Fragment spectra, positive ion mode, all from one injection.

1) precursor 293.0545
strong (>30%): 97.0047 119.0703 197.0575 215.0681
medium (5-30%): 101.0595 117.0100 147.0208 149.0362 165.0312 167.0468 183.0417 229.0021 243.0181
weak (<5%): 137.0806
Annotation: Likely inorganic or metal-containing ion. This scan alone may not settle the call. Estimated probability 0.78. Retention 2.5 min.

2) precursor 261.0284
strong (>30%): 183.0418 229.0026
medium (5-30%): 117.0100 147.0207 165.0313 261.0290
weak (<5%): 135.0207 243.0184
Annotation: Likely metal adduct ion. Estimated probability 0.72. Retention 2.5 min.

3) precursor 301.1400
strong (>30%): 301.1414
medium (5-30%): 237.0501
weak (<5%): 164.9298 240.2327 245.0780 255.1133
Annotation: Ion formula C16H22NaO4+; adduct and structure open. Another ion of the same compound would help confirm this. Retention 2.7 min.

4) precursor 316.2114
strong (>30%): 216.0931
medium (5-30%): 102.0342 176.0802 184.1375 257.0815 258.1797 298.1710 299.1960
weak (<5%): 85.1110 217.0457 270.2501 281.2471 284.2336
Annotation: Best ion formula, uncertain: C16H30NO5+. This scan alone may not settle the call. Much of the strong signal is not assigned to this ion. Retention 3.2 min.

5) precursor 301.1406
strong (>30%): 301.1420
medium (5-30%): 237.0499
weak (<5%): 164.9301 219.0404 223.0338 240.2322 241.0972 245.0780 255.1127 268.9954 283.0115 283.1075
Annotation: Ion formula C16H22NaO4+; adduct and structure open. Another ion of the same compound would help confirm this. Retention 2.6 min.

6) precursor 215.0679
strong (>30%): 97.0047 [CH6O3P+] 119.0703 [C5H11O3+ loss of CH5O3P]
medium (5-30%): 101.0595 [C5H9O2+] 137.0810 165.0310 [C5H10O4P+ loss of CH6O2] 215.0688 [precursor]
Annotation: Best ion formula, uncertain: C6H16O6P+. Estimated probability 0.68. Retention 2.5 min.

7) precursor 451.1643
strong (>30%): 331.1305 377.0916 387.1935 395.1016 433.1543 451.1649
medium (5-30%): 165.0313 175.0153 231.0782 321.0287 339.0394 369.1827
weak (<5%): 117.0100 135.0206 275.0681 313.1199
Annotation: Mass differences fit H2O to 433.1543, C4H8 to 395.1016. Formula candidates: C19H33O8P2+, score 0.45. Retention 2.4 min.

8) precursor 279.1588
strong (>30%): 149.0233 [C8H5O3+] 229.9238
medium (5-30%): 146.0635 174.1483 239.9215
weak (<5%): 239.9020 249.9030 260.8614
Annotation: [M+H]+ of C16H22O4; a weak lead is Dibutyl phthalate, CCCCOC(=O)c1ccccc1C(=O)OCCCC or something close to it. Estimated probability 0.68. Retention 3.2 min.
Structure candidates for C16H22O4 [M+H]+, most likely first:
- Dibutyl phthalate, CCCCOC(=O)c1ccccc1C(=O)OCCCC, p=68%
- other, p=32%

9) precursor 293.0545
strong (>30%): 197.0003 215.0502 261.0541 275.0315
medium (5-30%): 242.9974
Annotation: Likely inorganic or metal-containing ion. This scan alone may not settle the call. Estimated probability 0.78. Retention 2.5 min.

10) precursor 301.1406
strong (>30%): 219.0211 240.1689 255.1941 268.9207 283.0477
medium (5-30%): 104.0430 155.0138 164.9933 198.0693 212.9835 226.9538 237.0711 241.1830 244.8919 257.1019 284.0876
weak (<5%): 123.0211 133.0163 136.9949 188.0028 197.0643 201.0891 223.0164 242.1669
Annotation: Ion formula C16H22NaO4+; adduct and structure open. Another ion of the same compound would help confirm this. Much of the strong signal is not assigned to this ion. Retention 2.6 min.

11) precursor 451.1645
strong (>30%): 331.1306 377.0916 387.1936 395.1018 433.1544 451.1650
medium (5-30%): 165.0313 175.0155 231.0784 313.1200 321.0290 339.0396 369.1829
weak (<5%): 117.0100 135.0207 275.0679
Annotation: Mass differences fit H2O to 433.1544, C4H8 to 395.1018. Formula candidates: C19H33O8P2+, score 0.25. Retention 3.1 min.

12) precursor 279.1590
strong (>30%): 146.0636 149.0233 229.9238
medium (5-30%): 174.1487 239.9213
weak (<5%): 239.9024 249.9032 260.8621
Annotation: Best ion formula, uncertain: C16H23O4+. Retention 3.0 min.

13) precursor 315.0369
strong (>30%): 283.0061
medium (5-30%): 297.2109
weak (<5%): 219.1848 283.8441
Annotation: Likely inorganic or metal-containing ion. This scan alone may not settle the call. Estimated probability 0.78. Retention 2.6 min.

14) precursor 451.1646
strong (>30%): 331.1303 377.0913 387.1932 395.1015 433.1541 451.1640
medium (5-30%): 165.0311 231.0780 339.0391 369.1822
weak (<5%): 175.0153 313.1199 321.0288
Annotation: Mass differences fit H2O to 433.1541, C4H8 to 395.1015. Formula candidates: C19H33O8P2+, score 0.33. Retention 2.9 min.

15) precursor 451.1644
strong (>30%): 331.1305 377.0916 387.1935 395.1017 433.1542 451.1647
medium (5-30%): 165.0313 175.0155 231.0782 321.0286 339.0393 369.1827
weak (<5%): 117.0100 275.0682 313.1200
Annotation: Mass differences fit H2O to 433.1542, C4H8 to 395.1017. Formula candidates: C19H33O8P2+, score 0.36. Retention 3.2 min.

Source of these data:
Species: Homo sapiens
Mass spectrometer: LTQ Velos ETD
This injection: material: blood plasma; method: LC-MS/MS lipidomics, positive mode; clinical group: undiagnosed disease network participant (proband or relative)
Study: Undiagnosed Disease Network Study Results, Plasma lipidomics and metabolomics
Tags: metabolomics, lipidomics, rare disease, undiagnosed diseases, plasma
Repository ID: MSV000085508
